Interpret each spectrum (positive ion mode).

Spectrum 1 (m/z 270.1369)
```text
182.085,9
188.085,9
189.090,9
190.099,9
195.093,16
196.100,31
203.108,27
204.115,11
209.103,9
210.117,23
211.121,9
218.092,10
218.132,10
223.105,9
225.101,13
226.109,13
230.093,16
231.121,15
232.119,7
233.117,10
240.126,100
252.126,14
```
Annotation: Mass differences fit H2O to 252.126, CH2O to 240.126. Retention 7.9 min.

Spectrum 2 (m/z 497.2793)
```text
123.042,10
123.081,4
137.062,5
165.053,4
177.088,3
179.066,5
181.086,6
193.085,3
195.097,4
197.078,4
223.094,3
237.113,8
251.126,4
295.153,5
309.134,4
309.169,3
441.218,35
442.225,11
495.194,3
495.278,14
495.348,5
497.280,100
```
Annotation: Tentatively Cc1c(C)c(S(=O)(=O)NC(N)=NCCCC(N)C(=O)OC(C)(C)C)c(C)c2c1OC(C)(C)CC2 (C24H40N4O5S, [M+H]+). A better scan would help confirm this. Retention 8.0 min.
Possible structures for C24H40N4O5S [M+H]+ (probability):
- Cc1c(C)c(S(=O)(=O)NC(N)=NCCCC(N)C(=O)OC(C)(C)C)c(C)c2c1OC(C)(C)CC2, p=0.53
- not listed, p=0.47
Peaks:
- m/z 442.225 C20H34N4O5S+•
- m/z 441.218 C20H33N4O5S+
- m/z 309.134 C14H19N3O5+•
- m/z 251.126 C12H17N3O3+•
- m/z 195.097 C6H15N2O5+
- m/z 181.086 C10H13O3+
- m/z 179.066 C5H11N2O5+
- m/z 177.088 C6H13N2O4+
- m/z 165.053 C7H7N3O2+•
- m/z 123.081 C8H11O+

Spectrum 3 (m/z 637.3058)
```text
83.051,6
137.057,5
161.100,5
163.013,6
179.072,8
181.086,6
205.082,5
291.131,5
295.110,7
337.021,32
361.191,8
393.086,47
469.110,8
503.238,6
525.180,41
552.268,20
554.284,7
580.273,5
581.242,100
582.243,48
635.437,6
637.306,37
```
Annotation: Mass differences fit C4H8 to 581.242. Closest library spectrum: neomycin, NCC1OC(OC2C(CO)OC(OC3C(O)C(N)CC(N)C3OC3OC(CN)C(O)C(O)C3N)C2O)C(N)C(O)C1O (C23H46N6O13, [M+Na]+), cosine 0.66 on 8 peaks; too weak to name it. Retention 8.2 min.

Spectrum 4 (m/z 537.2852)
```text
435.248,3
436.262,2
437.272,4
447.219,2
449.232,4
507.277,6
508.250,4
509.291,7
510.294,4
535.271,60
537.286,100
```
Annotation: Ion formula probably C33H37N4O3+. A better scan would help confirm this. Retention 8.4 min.

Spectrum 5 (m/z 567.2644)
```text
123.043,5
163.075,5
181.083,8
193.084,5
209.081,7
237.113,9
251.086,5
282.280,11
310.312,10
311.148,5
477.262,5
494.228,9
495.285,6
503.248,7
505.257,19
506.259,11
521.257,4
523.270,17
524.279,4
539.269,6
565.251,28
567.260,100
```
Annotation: Mass differences fit CO to 539.269, CH2O2 + H2O to 503.248. Retention 8.5 min.

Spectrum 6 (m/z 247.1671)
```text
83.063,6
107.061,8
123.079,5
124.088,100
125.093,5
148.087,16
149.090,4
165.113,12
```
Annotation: Ion formula probably C12H19N6+. Retention 8.8 min.
Peaks:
- m/z 148.087 C8H10N3+
- m/z 124.088 C6H10N3+
- m/z 107.061 C6H7N2+

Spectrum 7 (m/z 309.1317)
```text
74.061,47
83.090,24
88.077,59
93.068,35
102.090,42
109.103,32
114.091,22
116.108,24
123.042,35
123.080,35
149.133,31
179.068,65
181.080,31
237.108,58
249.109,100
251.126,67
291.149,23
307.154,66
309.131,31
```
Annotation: Ion formula probably C14H22NaO6+. A better scan would help confirm this. Retention 9.1 min.

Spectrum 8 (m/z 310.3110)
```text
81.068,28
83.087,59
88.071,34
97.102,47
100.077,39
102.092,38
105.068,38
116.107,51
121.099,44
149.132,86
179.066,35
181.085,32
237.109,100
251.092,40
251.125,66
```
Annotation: Ion formula probably C20H40NO+. A better scan would help confirm this. Much of the strong signal is not assigned to this ion. Retention 9.2 min.

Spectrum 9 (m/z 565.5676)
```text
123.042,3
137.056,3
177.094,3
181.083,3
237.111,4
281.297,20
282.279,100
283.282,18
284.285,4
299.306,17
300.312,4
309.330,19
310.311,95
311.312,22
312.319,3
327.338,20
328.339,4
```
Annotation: Likely N-[2-(hexadecanoylamino)ethyl]octadecanamide, CCCCCCCCCCCCCCCCCC(=O)NCCNC(=O)CCCCCCCCCCCCCCC or a close isomer (C36H72N2O2, [M+H]+). Retention 9.2 min.
Possible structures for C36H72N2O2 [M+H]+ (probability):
- N-[2-(hexadecanoylamino)ethyl]octadecanamide, CCCCCCCCCCCCCCCCCC(=O)NCCNC(=O)CCCCCCCCCCCCCCC, p=0.72
- not listed, p=0.28
Peaks:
- m/z 327.338 C20H43N2O+
- m/z 310.311 C20H40NO+
- m/z 299.306 C18H39N2O+
- m/z 282.279 C18H36NO+
- m/z 281.297 C18H37N2+

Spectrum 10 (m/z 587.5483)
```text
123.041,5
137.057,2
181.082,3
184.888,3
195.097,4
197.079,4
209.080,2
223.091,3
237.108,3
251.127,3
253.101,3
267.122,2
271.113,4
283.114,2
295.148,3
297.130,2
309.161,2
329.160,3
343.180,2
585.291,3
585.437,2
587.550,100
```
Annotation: Ion formula probably C36H72N2NaO2+. Another ion of the same compound would help confirm this. Retention 9.3 min.

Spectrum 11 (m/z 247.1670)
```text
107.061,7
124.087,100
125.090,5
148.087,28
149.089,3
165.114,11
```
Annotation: Ion formula probably C12H19N6+. Retention 9.4 min.
Peaks:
- m/z 165.114 C8H13N4+
- m/z 148.087 C8H10N3+
- m/z 124.087 C6H10N3+
- m/z 107.061 C6H7N2+

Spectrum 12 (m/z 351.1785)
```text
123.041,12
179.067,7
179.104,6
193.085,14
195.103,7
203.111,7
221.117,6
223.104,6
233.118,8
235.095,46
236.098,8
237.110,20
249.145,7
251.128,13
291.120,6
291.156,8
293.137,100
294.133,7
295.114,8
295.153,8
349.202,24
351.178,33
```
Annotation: Ion C17H28NaO6+, likely [M+Na]+ of C17H28O6; structure open. Retention 9.6 min.
Peaks:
- m/z 351.178 precursor
- m/z 293.137 C14H22NaO5+
- m/z 291.156 C15H24NaO4+
- m/z 291.120 C14H20NaO5+
- m/z 251.128 C14H19O4+
- m/z 237.110 C11H18NaO4+
- m/z 235.095 C11H16NaO4+
- m/z 233.118 C14H17O3+
- m/z 221.117 C13H17O3+
- m/z 195.103 C11H15O3+
- m/z 193.085 C9H14NaO3+
- m/z 179.104 C9H16NaO2+
- m/z 123.041 C5H8NaO2+

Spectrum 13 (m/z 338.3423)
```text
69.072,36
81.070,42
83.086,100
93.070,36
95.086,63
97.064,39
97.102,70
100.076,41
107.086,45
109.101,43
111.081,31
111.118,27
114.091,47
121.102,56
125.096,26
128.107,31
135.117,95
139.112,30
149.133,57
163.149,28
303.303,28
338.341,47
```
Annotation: Ion C22H44NO+, likely [M+H]+ of C22H43NO; structure open. Class: Fatty Acyls. Retention 9.7 min.
Peaks:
- m/z 338.341 precursor
- m/z 163.149 C12H19+
- m/z 149.133 C11H17+
- m/z 139.112 C9H15O+
- m/z 135.117 C10H15+
- m/z 128.107 C7H14NO+
- m/z 125.096 C8H13O+
- m/z 121.102 C9H13+
- m/z 114.091 C6H12NO+
- m/z 111.118 C8H15+
- m/z 111.081 C7H11O+
- m/z 109.101 C8H13+
- m/z 107.086 C8H11+
- m/z 100.076 C5H10NO+
- m/z 97.102 C7H13+
- m/z 97.064 C6H9O+
- m/z 95.086 C7H11+
- m/z 93.070 C7H9+
- m/z 83.086 C6H11+
- m/z 81.070 C6H9+

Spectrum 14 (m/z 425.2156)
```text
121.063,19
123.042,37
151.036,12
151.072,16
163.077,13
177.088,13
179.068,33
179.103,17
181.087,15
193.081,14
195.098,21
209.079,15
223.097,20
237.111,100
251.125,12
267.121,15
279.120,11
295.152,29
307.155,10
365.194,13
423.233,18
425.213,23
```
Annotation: Ion C20H34NaO8+, likely [M+Na]+ of C20H34O8; structure open. Retention 9.8 min.
Peaks:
- m/z 425.213 precursor
- m/z 365.194 C18H30NaO6+
- m/z 307.155 C17H23O5+
- m/z 295.152 C14H24NaO5+
- m/z 279.120 C13H20NaO5+
- m/z 267.121 C12H20NaO5+
- m/z 251.125 C12H20NaO4+
- m/z 237.111 C11H18NaO4+
- m/z 223.097 C12H15O4+
- m/z 209.079 C9H14NaO4+
- m/z 181.087 C10H13O3+
- m/z 179.068 C8H12NaO3+
- m/z 177.088 C9H14NaO2+
- m/z 163.077 C10H11O2+
- m/z 151.072 C7H12NaO2+
- m/z 151.036 C6H8NaO3+
- m/z 123.042 C5H8NaO2+
- m/z 121.063 C6H10NaO+

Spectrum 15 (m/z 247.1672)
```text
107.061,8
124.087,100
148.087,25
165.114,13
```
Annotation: Ion formula probably C12H19N6+. Retention 9.9 min.
Peaks:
- m/z 165.114 C8H13N4+
- m/z 148.087 C8H10N3+
- m/z 124.087 C6H10N3+
- m/z 107.061 C6H7N2+

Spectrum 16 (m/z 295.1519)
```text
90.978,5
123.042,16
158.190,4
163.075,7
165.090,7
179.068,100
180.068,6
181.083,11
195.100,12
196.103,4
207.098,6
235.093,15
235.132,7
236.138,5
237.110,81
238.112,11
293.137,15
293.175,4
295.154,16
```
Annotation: Ion formula probably C14H24NaO5+. Retention 10.0 min.
Possible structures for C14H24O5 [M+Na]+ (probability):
- 1,2-bis[(4S)-2,2-dimethyl-1,3-dioxolan-4-yl]but-3-en-2-ol, C=CC(O)(CC1COC(C)(C)O1)C1COC(C)(C)O1, p=0.16
- not listed, p=0.84
Peaks:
- m/z 295.154 precursor
- m/z 237.110 C11H18NaO4+
- m/z 235.132 C12H20NaO3+
- m/z 195.100 C9H16NaO3+
- m/z 179.068 C8H12NaO3+
- m/z 165.090 C8H14NaO2+
- m/z 123.042 C5H8NaO2+

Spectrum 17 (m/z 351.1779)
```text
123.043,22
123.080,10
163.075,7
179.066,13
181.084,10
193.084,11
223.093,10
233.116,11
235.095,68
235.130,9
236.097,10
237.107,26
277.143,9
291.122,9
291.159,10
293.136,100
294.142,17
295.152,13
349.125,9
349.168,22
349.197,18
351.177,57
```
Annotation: Ion C17H28NaO6+, likely [M+Na]+ of C17H28O6; structure open. Retention 10.0 min.
Peaks:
- m/z 351.177 precursor
- m/z 295.152 C14H24NaO5+
- m/z 293.136 C14H22NaO5+
- m/z 291.122 C14H20NaO5+
- m/z 235.130 C12H20NaO3+
- m/z 235.095 C11H16NaO4+
- m/z 233.116 C12H18NaO3+
- m/z 193.084 C9H14NaO3+
- m/z 181.084 C8H14NaO3+
- m/z 123.080 C8H11O+
- m/z 123.043 C5H8NaO2+

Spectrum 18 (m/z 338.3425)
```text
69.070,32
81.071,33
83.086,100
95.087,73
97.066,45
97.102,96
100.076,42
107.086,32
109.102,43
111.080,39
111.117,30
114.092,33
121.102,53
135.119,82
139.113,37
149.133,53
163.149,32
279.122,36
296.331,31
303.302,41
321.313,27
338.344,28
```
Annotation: Ion C22H44NO+, likely [M+H]+ of C22H43NO; structure open. Class: Fatty Acyls. Retention 10.2 min.
Peaks:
- m/z 338.344 precursor
- m/z 296.331 C20H42N+
- m/z 163.149 C12H19+
- m/z 149.133 C11H17+
- m/z 139.113 C9H15O+
- m/z 121.102 C9H13+
- m/z 114.092 C6H12NO+
- m/z 111.117 C8H15+
- m/z 111.080 C7H11O+
- m/z 109.102 C8H13+
- m/z 107.086 C8H11+
- m/z 100.076 C5H10NO+
- m/z 97.102 C7H13+
- m/z 83.086 C6H11+
- m/z 81.071 C6H9+
- m/z 69.070 C5H9+

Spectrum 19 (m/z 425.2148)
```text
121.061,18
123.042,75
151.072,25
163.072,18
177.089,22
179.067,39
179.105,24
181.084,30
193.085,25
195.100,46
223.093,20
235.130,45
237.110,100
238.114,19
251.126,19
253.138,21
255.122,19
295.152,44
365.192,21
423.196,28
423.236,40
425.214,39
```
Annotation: Ion C20H34NaO8+, likely [M+Na]+ of C20H34O8; structure open. Retention 10.3 min.
Peaks:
- m/z 425.214 precursor
- m/z 295.152 C14H24NaO5+
- m/z 255.122 C11H20NaO5+
- m/z 251.126 C12H20NaO4+
- m/z 237.110 C11H18NaO4+
- m/z 235.130 C12H20NaO3+
- m/z 223.093 C10H16NaO4+
- m/z 195.100 C9H16NaO3+
- m/z 193.085 C9H14NaO3+
- m/z 181.084 C8H14NaO3+
- m/z 179.105 C9H16NaO2+
- m/z 177.089 C9H14NaO2+
- m/z 151.072 C7H12NaO2+
- m/z 123.042 C5H8NaO2+

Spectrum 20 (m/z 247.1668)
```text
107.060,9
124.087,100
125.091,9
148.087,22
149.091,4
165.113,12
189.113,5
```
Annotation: Ion formula probably C12H19N6+. Retention 10.5 min.
Peaks:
- m/z 189.113 C10H13N4+
- m/z 165.113 C8H13N4+
- m/z 148.087 C8H10N3+
- m/z 124.087 C6H10N3+
- m/z 107.060 C6H7N2+

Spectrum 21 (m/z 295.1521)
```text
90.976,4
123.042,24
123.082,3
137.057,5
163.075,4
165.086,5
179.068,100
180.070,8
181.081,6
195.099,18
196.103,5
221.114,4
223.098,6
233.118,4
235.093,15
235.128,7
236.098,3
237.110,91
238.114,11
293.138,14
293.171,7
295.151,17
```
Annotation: Ion formula probably C14H24NaO5+. Retention 10.5 min.
Possible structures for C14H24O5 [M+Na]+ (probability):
- 1,2-bis[(4S)-2,2-dimethyl-1,3-dioxolan-4-yl]but-3-en-2-ol, C=CC(O)(CC1COC(C)(C)O1)C1COC(C)(C)O1, p=0.16
- not listed, p=0.84
Peaks:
- m/z 295.151 precursor
- m/z 237.110 C11H18NaO4+
- m/z 235.093 C11H16NaO4+
- m/z 221.114 C11H18NaO3+
- m/z 195.099 C9H16NaO3+
- m/z 179.068 C8H12NaO3+
- m/z 137.057 C6H10NaO2+
- m/z 123.042 C5H8NaO2+

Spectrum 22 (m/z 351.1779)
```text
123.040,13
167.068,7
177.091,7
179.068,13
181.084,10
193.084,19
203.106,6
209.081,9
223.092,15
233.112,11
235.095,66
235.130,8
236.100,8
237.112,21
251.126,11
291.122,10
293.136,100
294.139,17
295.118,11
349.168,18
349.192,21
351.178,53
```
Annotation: Ion C17H28NaO6+, likely [M+Na]+ of C17H28O6; structure open. Retention 10.6 min.
Peaks:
- m/z 351.178 precursor
- m/z 295.118 C13H20NaO6+
- m/z 293.136 C14H22NaO5+
- m/z 291.122 C14H20NaO5+
- m/z 251.126 C12H20NaO4+
- m/z 237.112 C13H17O4+
- m/z 235.130 C12H20NaO3+
- m/z 235.095 C11H16NaO4+
- m/z 209.081 C11H13O4+
- m/z 203.106 C11H16NaO2+
- m/z 193.084 C9H14NaO3+
- m/z 181.084 C8H14NaO3+
- m/z 179.068 C8H12NaO3+
- m/z 177.091 C11H13O2+
- m/z 167.068 C7H12NaO3+

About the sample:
Source: Ceratotherium simum simum
MS platform: maXis
Preparation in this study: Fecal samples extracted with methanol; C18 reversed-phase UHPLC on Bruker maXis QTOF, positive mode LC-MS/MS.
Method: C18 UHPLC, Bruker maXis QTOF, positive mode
Material: feces
Extract: methanol
Data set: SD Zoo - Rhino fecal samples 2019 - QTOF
Keywords: rhino, transition, fecal metabolome
